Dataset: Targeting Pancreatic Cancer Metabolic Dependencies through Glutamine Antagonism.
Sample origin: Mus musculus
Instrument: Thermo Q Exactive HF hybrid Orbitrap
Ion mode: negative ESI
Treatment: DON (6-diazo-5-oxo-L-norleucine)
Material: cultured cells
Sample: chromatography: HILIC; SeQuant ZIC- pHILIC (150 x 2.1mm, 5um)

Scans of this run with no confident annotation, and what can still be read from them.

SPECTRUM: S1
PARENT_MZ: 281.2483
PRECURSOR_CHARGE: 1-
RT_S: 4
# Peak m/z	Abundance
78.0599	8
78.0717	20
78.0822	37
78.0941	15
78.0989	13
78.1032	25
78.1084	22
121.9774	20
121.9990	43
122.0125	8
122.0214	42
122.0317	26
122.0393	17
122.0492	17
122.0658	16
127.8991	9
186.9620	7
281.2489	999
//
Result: Ion formula probably C18H33O2-. A better scan would help confirm this.

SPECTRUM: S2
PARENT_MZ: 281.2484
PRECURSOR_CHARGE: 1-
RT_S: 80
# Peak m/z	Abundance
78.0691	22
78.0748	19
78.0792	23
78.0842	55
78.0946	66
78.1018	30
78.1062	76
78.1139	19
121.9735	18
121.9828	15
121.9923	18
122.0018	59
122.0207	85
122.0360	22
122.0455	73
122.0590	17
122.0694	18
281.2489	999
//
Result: Ion formula probably C18H33O2-.

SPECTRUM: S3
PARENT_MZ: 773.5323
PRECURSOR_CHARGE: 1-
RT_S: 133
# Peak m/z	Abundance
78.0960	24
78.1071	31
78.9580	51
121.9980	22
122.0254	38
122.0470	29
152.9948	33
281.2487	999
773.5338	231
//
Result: Ion formula probably C42H78O10P-. This spectrum alone may not be enough to confirm it.

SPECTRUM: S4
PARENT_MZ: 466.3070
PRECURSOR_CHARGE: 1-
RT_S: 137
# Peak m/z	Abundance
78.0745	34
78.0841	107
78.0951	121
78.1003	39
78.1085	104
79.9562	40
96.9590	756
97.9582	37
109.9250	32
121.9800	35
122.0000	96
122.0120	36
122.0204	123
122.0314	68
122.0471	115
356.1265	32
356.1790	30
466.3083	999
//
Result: Ion formula probably C27H45O4S-. The selected precursor is its M+1 isotope peak.

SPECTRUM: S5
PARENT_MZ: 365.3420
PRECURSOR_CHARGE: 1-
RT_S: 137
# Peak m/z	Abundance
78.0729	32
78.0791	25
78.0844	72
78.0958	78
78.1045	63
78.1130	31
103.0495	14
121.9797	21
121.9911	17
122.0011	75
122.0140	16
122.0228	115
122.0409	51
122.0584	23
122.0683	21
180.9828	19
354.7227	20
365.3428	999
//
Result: Ion formula probably C24H45O2-. A better scan would help confirm this.

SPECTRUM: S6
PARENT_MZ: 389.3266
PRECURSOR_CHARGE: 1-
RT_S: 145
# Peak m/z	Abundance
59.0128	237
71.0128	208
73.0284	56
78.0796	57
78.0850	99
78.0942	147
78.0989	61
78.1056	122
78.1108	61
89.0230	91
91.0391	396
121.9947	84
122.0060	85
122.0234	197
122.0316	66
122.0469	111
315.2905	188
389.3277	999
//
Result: Ion formula probably C22H45O5-.

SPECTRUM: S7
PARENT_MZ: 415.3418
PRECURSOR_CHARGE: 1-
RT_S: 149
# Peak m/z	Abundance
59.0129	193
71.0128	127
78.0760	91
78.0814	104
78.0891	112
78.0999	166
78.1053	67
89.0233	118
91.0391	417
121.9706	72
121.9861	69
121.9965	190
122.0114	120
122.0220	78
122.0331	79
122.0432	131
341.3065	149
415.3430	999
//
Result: Ion formula probably C24H47O5-.

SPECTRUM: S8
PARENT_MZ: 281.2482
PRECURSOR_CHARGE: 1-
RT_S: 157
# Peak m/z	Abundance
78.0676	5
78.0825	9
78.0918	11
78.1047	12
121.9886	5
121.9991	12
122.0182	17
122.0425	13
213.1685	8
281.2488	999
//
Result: Ion formula probably C18H33O2-.

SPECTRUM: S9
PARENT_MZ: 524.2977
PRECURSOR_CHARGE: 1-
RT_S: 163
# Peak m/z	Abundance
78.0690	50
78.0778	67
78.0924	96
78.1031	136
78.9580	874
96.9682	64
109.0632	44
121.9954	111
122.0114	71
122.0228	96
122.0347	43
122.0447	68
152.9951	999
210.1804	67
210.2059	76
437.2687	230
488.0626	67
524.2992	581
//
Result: Ion formula probably C24H47NO9P-. This spectrum alone may not be enough to confirm it.

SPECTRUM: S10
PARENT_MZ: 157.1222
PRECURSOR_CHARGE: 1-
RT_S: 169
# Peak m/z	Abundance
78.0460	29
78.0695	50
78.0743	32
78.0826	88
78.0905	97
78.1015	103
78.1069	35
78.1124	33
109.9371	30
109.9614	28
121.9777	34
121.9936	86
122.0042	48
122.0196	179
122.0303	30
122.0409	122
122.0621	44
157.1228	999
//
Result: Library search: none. No confident formula.

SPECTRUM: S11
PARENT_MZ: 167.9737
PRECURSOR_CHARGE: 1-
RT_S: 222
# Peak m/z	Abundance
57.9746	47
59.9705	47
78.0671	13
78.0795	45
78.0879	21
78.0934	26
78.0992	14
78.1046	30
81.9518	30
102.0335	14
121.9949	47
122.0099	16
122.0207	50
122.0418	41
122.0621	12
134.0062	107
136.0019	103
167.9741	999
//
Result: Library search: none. No confident formula.

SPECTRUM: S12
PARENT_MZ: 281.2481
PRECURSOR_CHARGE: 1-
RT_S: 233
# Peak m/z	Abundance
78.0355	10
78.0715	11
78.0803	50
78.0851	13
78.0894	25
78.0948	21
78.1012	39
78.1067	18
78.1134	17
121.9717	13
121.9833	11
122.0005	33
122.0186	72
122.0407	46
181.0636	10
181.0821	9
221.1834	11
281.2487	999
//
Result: Ion formula probably C18H33O2-.

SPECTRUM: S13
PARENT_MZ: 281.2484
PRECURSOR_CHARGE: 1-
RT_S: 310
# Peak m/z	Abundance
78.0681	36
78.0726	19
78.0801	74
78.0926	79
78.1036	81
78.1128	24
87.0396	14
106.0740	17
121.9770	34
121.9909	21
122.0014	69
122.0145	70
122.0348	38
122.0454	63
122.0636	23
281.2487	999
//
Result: Ion formula probably C18H33O2-.

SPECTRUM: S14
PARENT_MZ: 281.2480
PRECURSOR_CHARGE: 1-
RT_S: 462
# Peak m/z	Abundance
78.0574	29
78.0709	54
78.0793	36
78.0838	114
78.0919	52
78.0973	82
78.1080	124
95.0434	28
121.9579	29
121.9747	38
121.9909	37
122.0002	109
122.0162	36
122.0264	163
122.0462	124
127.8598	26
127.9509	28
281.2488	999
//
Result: Ion formula probably C18H33O2-. A better scan would help confirm this.

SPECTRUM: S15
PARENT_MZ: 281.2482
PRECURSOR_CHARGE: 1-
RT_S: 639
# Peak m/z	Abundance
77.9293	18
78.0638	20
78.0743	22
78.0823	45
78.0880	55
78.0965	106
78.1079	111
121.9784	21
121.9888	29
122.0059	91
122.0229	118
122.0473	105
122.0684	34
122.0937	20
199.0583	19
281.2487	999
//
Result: Ion formula probably C18H33O2-.

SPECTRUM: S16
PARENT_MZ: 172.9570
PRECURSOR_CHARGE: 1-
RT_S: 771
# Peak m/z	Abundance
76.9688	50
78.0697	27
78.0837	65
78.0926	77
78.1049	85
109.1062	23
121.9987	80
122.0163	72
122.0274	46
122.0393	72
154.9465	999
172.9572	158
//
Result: Reads as inorganic or metal-containing ion. A better scan would help confirm this. (p = 0.78)

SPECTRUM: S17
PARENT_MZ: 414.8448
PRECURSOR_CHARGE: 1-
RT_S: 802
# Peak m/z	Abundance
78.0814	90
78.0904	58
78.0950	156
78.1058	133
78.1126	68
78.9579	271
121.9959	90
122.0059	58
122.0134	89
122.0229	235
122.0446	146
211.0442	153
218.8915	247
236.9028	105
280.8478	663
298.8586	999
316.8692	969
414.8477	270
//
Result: Reads as inorganic or metal-containing ion. (p = 0.80)

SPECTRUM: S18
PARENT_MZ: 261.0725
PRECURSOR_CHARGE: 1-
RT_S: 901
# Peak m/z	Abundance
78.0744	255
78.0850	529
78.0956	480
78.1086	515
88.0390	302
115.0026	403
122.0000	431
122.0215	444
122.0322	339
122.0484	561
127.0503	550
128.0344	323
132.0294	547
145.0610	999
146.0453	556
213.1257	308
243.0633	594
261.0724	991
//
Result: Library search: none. No confident formula. Losses from the precursor: H2O to 243.0633.

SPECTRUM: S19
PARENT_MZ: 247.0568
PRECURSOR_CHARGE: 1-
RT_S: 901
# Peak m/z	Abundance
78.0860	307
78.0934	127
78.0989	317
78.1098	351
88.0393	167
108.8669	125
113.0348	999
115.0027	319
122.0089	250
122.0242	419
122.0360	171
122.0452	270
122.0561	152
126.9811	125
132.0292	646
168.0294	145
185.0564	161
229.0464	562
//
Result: Ion formula probably C8H11N2O7-.

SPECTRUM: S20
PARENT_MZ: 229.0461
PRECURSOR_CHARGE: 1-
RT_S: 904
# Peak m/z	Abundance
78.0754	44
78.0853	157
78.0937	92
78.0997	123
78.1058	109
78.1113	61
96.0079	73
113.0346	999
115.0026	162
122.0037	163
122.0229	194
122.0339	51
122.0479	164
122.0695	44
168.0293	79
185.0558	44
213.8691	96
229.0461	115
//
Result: Ion formula probably C8H9N2O6-. Another ion of the same compound would help confirm this.

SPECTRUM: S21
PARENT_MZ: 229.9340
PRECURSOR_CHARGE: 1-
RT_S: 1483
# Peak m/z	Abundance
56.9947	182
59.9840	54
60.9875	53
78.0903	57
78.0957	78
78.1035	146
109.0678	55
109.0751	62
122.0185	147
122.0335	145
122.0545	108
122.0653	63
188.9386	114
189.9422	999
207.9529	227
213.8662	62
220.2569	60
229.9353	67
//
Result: Reads as inorganic or metal-containing ion. A better scan would help confirm this. (p = 0.77)

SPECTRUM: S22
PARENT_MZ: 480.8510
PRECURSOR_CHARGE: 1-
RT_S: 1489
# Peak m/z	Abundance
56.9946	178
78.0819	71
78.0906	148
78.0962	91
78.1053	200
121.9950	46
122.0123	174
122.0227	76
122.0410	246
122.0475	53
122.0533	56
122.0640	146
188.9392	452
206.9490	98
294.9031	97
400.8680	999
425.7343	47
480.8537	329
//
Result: Reads as inorganic or metal-containing ion. A better scan would help confirm this. (p = 0.78)
